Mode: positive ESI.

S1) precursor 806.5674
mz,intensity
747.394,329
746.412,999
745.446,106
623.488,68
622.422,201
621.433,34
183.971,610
Ion formula probably C46H81NO8P+. This scan alone may not settle the call. Some main peaks are unassigned, so the spectrum may be mixed. Eluted at 17.7 min.

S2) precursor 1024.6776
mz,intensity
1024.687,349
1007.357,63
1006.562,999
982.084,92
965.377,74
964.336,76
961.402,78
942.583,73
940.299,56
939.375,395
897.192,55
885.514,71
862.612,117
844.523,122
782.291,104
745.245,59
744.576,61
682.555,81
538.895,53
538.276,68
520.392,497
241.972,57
Ion formula probably C52H98NO18+. This scan alone may not settle the call. Some main peaks are unassigned, so the spectrum may be mixed. Eluted at 17.8 min.

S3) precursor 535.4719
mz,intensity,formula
526.917,40,
517.578,73,
479.426,36,
461.379,158,
265.216,96,C17H29O2+
253.196,663,C19H25+
235.275,112,
209.154,999,C13H21O2+
191.145,214,
179.118,38,
165.071,35,
153.046,34,
151.135,60,
149.078,77,
139.172,31,
137.091,92,
135.040,174,
122.995,165,
121.022,144,
111.089,33,
Ion formula probably C34H63O4+. Eluted at 18.0 min.

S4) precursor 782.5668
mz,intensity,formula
723.483,160,
722.489,559,
721.560,59,
598.472,98,
184.022,999,C5H7NNaO5+
Probably PC 34:1, C42H82NO8P, as [M+Na]+. Eluted at 18.9 min.

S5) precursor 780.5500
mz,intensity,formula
780.550,411,precursor
721.478,672,C39H71NaO8P+ loss of C3H9N
597.485,999,
575.503,288,
502.334,59,
146.982,612,C2H5NaO4P+
Ion C42H80NNaO8P+, likely [M+Na]+ of C42H80NO8P; structure open. Eluted at 18.9 min.

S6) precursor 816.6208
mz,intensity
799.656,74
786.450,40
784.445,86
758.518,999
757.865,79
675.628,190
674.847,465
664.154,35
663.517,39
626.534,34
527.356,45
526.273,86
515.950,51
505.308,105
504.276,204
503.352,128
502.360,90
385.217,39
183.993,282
Ion formula probably C44H87N3O8P+. Another ion of the same compound would help confirm this. Some main peaks are unassigned, so the spectrum may be mixed. Eluted at 19.1 min.

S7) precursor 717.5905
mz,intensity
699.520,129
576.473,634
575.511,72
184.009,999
Ion formula probably C40H82N2O6P+. This scan alone may not settle the call. Some main peaks are unassigned, so the spectrum may be mixed. Eluted at 19.3 min.

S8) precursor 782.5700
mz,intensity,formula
723.471,203,
722.498,700,
721.601,94,
599.539,41,C40H71O3+
598.499,136,C42H64NO+
184.031,999,
Ion C44H81NO8P+, likely [M+H]+ of C44H80NO8P; structure open. Eluted at 19.3 min.

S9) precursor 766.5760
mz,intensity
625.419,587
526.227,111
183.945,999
Ion formula probably C44H81NO7P+. This scan alone may not settle the call. Some main peaks are unassigned, so the spectrum may be mixed. Eluted at 19.5 min.

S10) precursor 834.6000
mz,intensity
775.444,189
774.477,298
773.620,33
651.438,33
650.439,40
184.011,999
Ion formula probably C48H85NO8P+. This scan alone may not settle the call. Eluted at 20.0 min.

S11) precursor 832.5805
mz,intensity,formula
832.583,47,precursor
773.509,179,C43H75NaO8P+ loss of C3H9N
649.517,999,
627.535,159,C41H71O4+
489.238,44,C25H39NaO6P+
341.305,69,C21H41O3+
146.982,387,C2H5NaO4P+
A weak lead: PC 38:4, C46H84NO8P, [M+Na]+. Eluted at 20.6 min.

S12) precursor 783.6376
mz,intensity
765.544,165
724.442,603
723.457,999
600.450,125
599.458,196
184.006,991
The ion is C45H88N2O6P+. This scan alone may not settle the call. Some main peaks are unassigned, so the spectrum may be mixed. Eluted at 20.7 min.

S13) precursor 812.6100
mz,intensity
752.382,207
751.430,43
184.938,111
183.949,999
Ion formula probably C44H88NNaO8P+. This scan alone may not settle the call. Some main peaks are unassigned, so the spectrum may be mixed. Eluted at 20.9 min.

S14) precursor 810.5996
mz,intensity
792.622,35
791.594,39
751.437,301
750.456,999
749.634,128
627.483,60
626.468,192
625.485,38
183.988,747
Ion formula probably C46H85NO8P+. Some main peaks are unassigned, so the spectrum may be mixed. Eluted at 21.0 min.

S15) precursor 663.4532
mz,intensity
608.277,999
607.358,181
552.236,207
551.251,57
The ion is C42H64O4P+. This scan alone may not settle the call. Some main peaks are unassigned, so the spectrum may be mixed. Eluted at 21.1 min.

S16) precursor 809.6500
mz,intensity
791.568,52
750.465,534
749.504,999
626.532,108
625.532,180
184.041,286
Ion formula probably C47H90N2O6P+. This scan alone may not settle the call. Some main peaks are unassigned, so the spectrum may be mixed. Eluted at 21.1 min.

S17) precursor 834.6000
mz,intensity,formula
834.599,266,precursor
776.530,36,
775.525,511,C43H77NaO8P+ loss of C3H9N
652.539,66,C37H76NNaO4P+
651.532,999,
629.551,259,C41H73O4+
491.253,35,
184.074,130,
146.982,483,C2H5NaO4P+
Ion formula probably C46H86NNaO8P+. Class: Glycerophospholipids. Eluted at 21.3 min.

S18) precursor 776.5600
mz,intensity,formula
758.496,125,
652.500,51,
651.510,65,C39H72O5P+
392.258,999,C26H34NO2+
385.231,346,
294.290,31,
184.027,127,
Ion formula probably C45H79NO7P+. This scan alone may not settle the call. Eluted at 21.4 min.

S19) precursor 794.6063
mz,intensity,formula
735.540,165,
734.547,187,C43H77NO6P+ loss of C3H8O
653.525,769,C39H74O5P+
526.306,140,C28H47O7P+•
508.352,35,
184.008,999,
Ion formula probably C46H85NO7P+. Class: Glycerophospholipids. This scan alone may not settle the call. Eluted at 21.6 min.

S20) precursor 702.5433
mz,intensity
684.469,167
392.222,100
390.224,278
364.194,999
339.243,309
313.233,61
Ion formula probably C39H77NO7P+. This scan alone may not settle the call. Eluted at 21.7 min.

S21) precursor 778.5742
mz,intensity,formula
760.477,176,
637.446,191,C36H64NO6P+•
418.218,453,
392.222,999,C25H30NO3+
390.233,39,
387.226,452,
361.216,107,C25H29O2+
The ion is C45H81NO7P+. Class: Glycerophospholipids. This scan alone may not settle the call. Eluted at 21.8 min.

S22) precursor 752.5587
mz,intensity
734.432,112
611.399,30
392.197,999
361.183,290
Ion formula probably C43H79NO7P+. Another ion of the same compound would help confirm this. Eluted at 21.9 min.

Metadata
MS platform: LTQ Velos ETD
Sample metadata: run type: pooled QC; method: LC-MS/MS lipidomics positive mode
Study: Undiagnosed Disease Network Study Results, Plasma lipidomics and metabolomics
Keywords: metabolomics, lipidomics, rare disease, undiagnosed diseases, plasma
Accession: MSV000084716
